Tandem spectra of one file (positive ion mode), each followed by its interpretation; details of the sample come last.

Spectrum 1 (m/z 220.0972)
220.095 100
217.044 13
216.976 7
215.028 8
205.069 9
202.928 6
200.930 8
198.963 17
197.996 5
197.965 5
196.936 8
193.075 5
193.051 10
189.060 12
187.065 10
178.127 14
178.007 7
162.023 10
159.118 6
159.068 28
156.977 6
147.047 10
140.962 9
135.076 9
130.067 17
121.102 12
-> Low-mass fragments fit 121.102 C9H13+. Formula: undetermined. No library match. Retention 3.9 min.

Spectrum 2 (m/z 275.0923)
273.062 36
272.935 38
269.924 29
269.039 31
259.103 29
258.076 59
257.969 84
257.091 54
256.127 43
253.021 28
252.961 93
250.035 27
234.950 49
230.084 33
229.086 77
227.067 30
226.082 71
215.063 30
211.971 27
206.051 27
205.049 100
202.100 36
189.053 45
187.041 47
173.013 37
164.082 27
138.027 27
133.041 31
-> Precursor loses CH2O2 to 229.086. Formula: undetermined. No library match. Retention 4.0 min.

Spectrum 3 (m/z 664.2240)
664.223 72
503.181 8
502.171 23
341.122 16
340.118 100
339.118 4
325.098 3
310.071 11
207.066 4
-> Precursor loses C6H10O5 to 502.171, C12H20O10 to 340.118. Formula: undetermined. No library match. Retention 4.0 min.

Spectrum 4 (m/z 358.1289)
358.130 100 C19H20NO6+ precursor
356.233 4
356.109 3
330.887 4
326.103 3 C18H16NO5+ (loss of CH4O)
325.193 3
313.030 3
312.128 3
310.036 4
287.077 10
286.072 54 C15H12NO5+ (loss of C4H8O)
284.059 4
272.053 5
268.074 3
267.090 6 C16H13NO3+•
250.097 3
245.065 5
244.054 3
243.053 30 C13H9NO4+•
240.066 4 C14H10NO3+
237.098 3
215.058 18 C12H9NO3+•
208.015 3
199.068 4
197.101 6
196.092 4
133.098 3
85.028 3 C4H5O2+
-> Ion formula probably C19H20NO6+. Retention 4.4 min.

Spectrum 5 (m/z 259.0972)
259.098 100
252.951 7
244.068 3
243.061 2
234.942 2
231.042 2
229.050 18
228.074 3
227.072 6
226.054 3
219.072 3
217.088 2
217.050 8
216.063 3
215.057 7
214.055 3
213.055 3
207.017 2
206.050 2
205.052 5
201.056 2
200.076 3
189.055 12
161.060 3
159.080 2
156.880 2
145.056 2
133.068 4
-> Ion formula C15H15O4+; adduct and structure open. Retention 4.2 min.

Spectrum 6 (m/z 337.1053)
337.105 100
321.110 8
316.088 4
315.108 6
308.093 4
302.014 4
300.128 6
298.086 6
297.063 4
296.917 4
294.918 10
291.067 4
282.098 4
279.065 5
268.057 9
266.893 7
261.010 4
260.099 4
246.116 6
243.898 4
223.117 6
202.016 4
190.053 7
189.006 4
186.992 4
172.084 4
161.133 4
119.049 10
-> Ion formula probably C18H18NaO5+. This scan alone may not settle the call. Retention 4.0 min.

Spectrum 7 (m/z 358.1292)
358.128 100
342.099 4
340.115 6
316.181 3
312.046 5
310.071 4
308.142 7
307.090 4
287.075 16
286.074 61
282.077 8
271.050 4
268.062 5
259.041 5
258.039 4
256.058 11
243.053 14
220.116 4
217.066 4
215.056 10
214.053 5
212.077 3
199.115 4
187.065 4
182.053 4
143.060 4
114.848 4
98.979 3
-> Ion formula probably C19H20NO6+. Retention 4.2 min.

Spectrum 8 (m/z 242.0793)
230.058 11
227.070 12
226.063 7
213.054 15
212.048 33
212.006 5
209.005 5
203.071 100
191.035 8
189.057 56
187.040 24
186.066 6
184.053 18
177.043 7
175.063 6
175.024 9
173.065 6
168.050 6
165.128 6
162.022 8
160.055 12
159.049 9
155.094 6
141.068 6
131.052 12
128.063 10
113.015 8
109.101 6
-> Ion formula probably C12H13NNaO3+. This scan alone may not settle the call. Retention 3.9 min.

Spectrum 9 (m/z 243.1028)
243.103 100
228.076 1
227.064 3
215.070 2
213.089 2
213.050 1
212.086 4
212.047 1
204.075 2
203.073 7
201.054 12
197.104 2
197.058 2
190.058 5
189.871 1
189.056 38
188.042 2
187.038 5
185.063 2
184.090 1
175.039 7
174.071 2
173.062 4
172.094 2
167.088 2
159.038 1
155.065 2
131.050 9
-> Ion formula C15H15O3+; adduct and structure open. This scan alone may not settle the call. Retention 3.9 min.

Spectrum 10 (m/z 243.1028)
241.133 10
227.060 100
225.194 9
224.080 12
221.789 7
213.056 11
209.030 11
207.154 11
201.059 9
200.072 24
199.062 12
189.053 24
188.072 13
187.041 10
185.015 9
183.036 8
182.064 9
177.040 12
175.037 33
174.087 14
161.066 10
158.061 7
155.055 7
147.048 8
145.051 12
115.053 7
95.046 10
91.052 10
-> Ion formula C15H15O3+; adduct and structure open. This scan alone may not settle the call. Retention 4.2 min.

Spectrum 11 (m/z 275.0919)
275.093 100 C15H15O5+ precursor
259.900 5
257.981 4
257.081 33 C15H13O4+ (loss of H2O)
256.138 5
252.963 5
242.058 29 C14H10O4+•
233.083 9
229.901 4
229.090 8
228.107 5
227.073 6
214.066 21
213.062 5
206.052 8
205.049 72 C11H9O4+ (loss of C4H6O)
205.009 4
204.902 5
202.090 9
201.085 5
199.037 8
198.892 4
193.048 4
188.065 5
188.043 6
177.054 13 C10H9O3+ (loss of C5H6O2)
162.033 4
144.079 6
-> Ion formula C15H15O5+; adduct and structure open. This scan alone may not settle the call. Retention 4.0 min.
Candidates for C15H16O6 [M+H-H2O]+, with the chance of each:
  CCC1C(=O)OC23C=CC4C(C(=O)OC)=COC(OC12)C43, p=0.28
  not listed, p=0.72

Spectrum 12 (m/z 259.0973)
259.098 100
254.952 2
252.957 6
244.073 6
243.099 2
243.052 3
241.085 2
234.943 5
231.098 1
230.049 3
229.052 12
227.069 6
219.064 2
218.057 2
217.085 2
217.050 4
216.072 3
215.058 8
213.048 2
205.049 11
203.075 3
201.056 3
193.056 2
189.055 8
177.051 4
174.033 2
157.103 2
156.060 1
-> Ion formula C15H15O4+; adduct and structure open. Retention 4.2 min.

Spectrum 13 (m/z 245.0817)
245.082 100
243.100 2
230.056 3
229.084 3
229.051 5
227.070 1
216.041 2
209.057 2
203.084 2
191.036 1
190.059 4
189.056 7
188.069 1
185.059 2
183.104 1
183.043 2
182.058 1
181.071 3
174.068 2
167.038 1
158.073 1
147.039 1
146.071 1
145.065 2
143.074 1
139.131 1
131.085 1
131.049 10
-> Ion formula C14H13O4+; adduct and structure open. Retention 4.1 min.

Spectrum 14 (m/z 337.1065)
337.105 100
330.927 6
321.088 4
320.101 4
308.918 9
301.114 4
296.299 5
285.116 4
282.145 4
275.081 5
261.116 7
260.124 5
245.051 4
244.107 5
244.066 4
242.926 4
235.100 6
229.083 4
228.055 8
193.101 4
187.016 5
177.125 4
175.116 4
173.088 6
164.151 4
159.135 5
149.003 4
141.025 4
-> Ion formula probably C18H18NaO5+. This scan alone may not settle the call. Retention 4.0 min.

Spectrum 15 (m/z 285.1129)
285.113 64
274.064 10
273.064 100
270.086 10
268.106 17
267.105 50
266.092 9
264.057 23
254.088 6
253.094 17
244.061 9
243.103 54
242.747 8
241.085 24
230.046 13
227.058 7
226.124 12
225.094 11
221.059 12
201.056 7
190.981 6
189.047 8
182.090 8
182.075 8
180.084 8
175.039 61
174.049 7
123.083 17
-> Ion formula probably C17H17O4+. Retention 4.4 min.

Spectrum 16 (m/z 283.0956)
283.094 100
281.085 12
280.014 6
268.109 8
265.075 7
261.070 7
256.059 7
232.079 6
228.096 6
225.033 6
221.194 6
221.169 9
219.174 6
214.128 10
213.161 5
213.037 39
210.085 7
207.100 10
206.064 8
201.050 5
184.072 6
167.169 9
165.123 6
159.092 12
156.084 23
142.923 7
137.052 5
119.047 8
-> Ion formula probably C15H16NaO4+. Another ion of the same compound would help confirm this. Retention 4.0 min.

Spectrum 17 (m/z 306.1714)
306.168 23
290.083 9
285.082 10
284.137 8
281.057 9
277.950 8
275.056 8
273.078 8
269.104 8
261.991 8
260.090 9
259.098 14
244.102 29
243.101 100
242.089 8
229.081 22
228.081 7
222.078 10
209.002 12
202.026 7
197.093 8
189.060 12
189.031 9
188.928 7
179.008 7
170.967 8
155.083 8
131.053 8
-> Ion formula C17H24NO4+; adduct and structure open. This scan alone may not settle the call. Retention 3.9 min.

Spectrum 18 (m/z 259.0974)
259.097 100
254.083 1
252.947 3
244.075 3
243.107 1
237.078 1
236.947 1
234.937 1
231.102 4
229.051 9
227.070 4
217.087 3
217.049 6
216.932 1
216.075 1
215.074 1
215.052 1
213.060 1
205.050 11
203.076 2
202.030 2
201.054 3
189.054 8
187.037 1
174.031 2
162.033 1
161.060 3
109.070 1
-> Ion formula C15H15O4+; adduct and structure open. This scan alone may not settle the call. Retention 4.1 min.

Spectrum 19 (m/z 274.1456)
257.968 17
257.139 15
256.133 100 C16H18NO2+ (loss of H2O)
256.051 8
252.961 9
244.069 7
243.059 6
234.954 10
230.050 8
229.095 6
229.055 12
226.094 22
225.106 9
224.105 16
221.015 6
218.063 16
214.122 8 C14H16NO+ (loss of C2H4O2)
211.060 8
207.068 9
202.087 29 C12H12NO2+ (loss of C4H8O)
195.060 6
191.021 7
185.091 11
184.033 6
172.073 7
169.096 6
132.043 7
127.111 8 C8H15O+
-> Likely formula C16H19NO3 ([M+H]+, ion C16H20NO3+). This scan alone may not settle the call. Retention 4.1 min.

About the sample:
Species: Citrus sinensis
MS platform: maXis 4G
Study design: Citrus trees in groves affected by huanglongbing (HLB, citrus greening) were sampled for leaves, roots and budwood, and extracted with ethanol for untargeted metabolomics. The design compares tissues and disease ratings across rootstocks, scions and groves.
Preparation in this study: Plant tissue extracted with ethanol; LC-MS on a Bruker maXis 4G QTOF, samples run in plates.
Genotype: rootstock: Sour Orange
Health: Sick
Material: Roots
Hlb disease rating: 4
Strain: Parson Brown
Study: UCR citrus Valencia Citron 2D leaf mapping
